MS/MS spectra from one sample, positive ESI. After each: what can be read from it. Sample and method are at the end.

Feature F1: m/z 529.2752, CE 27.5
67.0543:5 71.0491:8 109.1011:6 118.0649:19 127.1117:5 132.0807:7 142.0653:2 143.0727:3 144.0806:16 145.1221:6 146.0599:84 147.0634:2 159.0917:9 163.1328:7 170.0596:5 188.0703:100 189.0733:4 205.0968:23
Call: Tentative formulas, best first: C25H41N2O10+ (95% of fragment height). Fragments with one fitting formula: 163.1328 C8H19O3+, 159.0917 C10H11N2+, 145.1221 C8H17O2+, 144.0806 C10H10N+, 132.0807 C9H10N+, 118.0649 C8H8N+, 109.1011 C8H13+, 71.0491 C4H7O+.

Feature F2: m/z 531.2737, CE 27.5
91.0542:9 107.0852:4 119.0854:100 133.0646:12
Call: Tentative formulas, best first: C33H39O6+ (95% of fragment height); C25H43N2O8S+ (100% of fragment height). Under C33H39O6+: fragments: 133.0646 C9H9O+, 119.0854 C9H11+, 107.0852 C8H11+, 91.0542 C7H7+.

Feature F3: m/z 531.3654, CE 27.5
57.0700:1[C4H9+] 67.0543:3[C5H7+] 69.0697:2[C5H9+] 79.0541:1[C6H7+] 81.0697:2[C6H9+] 84.9752:1 92.1024:2 95.0853:2[C7H11+] 145.0965:1 158.9617:1 177.9588:1 177.9752:1 195.0982:2[C9H16NaO3+] 276.0818:1 311.2005:1 364.3072:1 374.2822:1[C24H38O3+•] 377.2468:2 531.3649:100[precursor]
Call: Best ion formula, uncertain: C30H52NaO6+.

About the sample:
Species named by the depositors: Glycine max
Mass spectrometer: Q Exactive
Title: Reference metabolome of Glycine max, several tissues, redundant spectra removed
